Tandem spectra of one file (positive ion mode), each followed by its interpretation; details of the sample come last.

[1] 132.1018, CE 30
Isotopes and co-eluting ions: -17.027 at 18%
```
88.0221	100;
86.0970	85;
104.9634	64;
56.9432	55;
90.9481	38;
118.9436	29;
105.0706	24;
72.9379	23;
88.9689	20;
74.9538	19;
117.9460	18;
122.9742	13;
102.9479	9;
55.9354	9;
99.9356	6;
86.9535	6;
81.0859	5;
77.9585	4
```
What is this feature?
Composition C6H14NO2+; not identified further. Much of the strong signal is not assigned to this ion. RT 5.1 min.

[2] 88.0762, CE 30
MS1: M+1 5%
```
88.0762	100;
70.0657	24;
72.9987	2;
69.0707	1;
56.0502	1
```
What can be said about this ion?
Composition C4H10NO+; not identified further. RT 5.2 min.
Fragment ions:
  88.0762 = C4H10NO+ precursor
  70.0657 = C4H8N+ (loss of H2O)
Structure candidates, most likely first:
  Diethanolamine, OCCNCCO as [M+H-H2O]+ (0.28)
  1,2-dimethylaziridin-2-ol, CN1CC1(C)O as [M+H]+ (0.05)
  2-(1-Aziridinyl)ethanol, OCCN1CC1 as [M+H]+ (0.04)
  none of these (0.63)

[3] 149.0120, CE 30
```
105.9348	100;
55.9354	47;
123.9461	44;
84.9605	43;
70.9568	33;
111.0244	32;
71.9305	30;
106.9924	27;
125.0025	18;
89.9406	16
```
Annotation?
Reads as inorganic or metal-containing ion. RT 5.2 min.

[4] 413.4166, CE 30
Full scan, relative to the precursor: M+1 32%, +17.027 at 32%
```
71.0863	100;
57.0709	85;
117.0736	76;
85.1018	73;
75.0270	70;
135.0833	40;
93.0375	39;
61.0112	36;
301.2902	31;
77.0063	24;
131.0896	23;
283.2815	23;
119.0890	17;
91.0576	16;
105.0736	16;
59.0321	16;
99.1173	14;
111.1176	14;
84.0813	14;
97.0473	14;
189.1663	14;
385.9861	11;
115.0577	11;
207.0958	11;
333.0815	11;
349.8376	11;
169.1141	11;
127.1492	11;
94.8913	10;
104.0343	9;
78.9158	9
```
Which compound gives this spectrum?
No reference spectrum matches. No confident formula. Small ions: 111.1176 C8H15+, 104.0343 C3H6NO3+, 99.1173 C7H15+, 85.1018 C6H13+, 84.0813 C5H10N+, 71.0863 C5H11+. RT 5.2 min.

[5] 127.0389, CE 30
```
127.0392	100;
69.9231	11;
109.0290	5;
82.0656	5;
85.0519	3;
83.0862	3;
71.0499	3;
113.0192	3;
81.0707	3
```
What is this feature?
Composition C6H7O3+; not identified further. RT 5.2 min.

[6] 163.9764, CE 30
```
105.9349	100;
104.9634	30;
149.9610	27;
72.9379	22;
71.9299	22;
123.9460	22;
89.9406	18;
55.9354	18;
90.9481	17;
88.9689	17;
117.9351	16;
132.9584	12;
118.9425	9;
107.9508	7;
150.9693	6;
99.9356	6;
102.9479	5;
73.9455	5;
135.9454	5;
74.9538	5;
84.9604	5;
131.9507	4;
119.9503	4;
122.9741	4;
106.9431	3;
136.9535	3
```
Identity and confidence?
Reads as inorganic or metal-containing ion. RT 5.2 min.

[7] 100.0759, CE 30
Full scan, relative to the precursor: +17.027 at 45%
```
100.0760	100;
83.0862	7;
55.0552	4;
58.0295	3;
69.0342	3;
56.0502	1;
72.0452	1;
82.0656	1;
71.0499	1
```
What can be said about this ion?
Tentative composition C5H10NO+. RT 5.2 min.
Fragment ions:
  100.0760 = C5H10NO+ precursor
  82.0656 = C5H8N+ (loss of H2O)
  72.0452 = C3H6NO+ (loss of C2H4)
  71.0499 = C4H7O+ (loss of CH3N)
  69.0342 = C4H5O+ (loss of CH5N)
  58.0295 = C2H4NO+ (loss of C3H6)
  56.0502 = C3H6N+ (loss of C2H4O)
  55.0552 = C4H7+ (loss of CH3NO)

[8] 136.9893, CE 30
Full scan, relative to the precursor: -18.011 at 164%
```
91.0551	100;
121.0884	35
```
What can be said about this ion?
Reads as iron adduct ion (FeC2H9O3+). This scan alone may not settle the call. RT 5.2 min.

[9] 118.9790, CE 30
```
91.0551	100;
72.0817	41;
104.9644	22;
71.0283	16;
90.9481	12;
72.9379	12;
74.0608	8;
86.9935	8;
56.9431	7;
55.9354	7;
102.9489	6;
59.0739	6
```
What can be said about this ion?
Reads as inorganic or metal-containing ion. This scan alone may not settle the call. RT 5.2 min.

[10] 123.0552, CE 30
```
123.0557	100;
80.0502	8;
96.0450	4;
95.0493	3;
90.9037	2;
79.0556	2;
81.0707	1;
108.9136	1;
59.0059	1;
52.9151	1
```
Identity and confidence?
Likely Nicotinamide, NC(=O)c1cccnc1 or a close isomer (C6H6N2O, [M+H]+). Likely class: Pyridines and derivatives. RT 5.2 min.
Fragment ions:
  123.0557 = C6H7N2O+ precursor
  96.0450 = C5H6NO+ (loss of HCN)
  80.0502 = C5H6N+ (loss of HNCO)
Structure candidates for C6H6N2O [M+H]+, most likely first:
  Nicotinamide, NC(=O)c1cccnc1 (0.44)
  Isonicotinamide, NC(=O)c1ccncc1 (0.05)
  none of these (0.51)

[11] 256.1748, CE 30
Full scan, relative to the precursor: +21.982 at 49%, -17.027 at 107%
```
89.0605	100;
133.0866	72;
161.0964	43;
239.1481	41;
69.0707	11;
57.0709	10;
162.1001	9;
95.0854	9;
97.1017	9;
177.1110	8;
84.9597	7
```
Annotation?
[M+NH4]+ of C10H22O6; best candidate, uncertain: pentaethylene glycol, OCCOCCOCCOCCOCCO. Likely class: Organooxygen compounds. RT 5.3 min.
Fragment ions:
  133.0866 = C6H13O3+
  97.1017 = C7H13+
  95.0854 = C7H11+
  89.0605 = C4H9O2+
  69.0707 = C5H9+
  57.0709 = C4H9+
Structure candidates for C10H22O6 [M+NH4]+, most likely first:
  pentaethylene glycol, OCCOCCOCCOCCOCCO (0.65)
  none of these (0.35)

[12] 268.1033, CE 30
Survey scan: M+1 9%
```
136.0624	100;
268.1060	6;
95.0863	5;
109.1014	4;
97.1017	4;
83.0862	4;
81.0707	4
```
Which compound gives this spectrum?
Likely Adenosine, Nc1ncnc2c1ncn2C1OC(CO)C(O)C1O or a close isomer (C10H13N5O4, [M+H]+). Likely class: Purine nucleosides. RT 5.3 min.
Fragment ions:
  268.1060 = C10H14N5O4+ precursor
  136.0624 = C5H6N5+
  95.0863 = C7H11+
Structure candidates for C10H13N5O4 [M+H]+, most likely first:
  Adenosine, Nc1ncnc2c1ncn2C1OC(CO)C(O)C1O (0.40)
  none of these (0.60)

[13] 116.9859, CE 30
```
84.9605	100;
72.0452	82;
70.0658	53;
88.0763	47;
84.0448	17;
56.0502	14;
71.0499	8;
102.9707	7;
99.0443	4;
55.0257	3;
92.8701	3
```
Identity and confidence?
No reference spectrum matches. No confident formula. Losses from the precursor: CH4O to 84.9605. RT 5.3 min.

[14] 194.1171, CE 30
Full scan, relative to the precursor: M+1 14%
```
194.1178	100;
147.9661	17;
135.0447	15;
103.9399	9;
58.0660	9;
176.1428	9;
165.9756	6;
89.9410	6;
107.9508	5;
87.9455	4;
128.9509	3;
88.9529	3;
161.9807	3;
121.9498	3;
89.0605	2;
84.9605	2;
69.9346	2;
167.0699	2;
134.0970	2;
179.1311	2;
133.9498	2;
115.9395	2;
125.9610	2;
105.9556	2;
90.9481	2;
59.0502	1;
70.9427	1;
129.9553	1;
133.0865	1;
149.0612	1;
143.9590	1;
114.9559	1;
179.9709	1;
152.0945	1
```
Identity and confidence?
Tentative composition C11H16NO2+. RT 5.3 min.

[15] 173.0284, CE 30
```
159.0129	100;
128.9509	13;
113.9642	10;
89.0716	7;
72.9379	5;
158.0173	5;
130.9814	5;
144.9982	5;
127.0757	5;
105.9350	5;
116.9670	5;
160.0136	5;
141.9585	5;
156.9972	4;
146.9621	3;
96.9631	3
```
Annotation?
Reads as inorganic or metal-containing ion. RT 5.3 min.

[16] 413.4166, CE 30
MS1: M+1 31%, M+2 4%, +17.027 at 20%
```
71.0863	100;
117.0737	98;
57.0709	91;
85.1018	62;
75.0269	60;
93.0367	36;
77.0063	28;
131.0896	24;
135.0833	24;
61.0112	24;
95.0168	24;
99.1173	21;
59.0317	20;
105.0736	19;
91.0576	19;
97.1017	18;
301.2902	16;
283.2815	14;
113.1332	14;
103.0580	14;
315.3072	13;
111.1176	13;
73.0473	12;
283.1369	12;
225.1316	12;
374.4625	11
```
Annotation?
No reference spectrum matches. No confident formula. Small ions: 113.1332 C8H17+, 111.1176 C8H15+, 99.1173 C7H15+, 97.1017 C7H13+, 85.1018 C6H13+, 71.0863 C5H11+. RT 5.3 min.

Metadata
Sample origin: Homo sapiens
MS platform: Agilent 6545 QTOF
Material: breast cancer cells
Strain: MDA-MB-231
Extract: 80% methanol
Genotype: KDM2B knockdown (shKDM2B)
Run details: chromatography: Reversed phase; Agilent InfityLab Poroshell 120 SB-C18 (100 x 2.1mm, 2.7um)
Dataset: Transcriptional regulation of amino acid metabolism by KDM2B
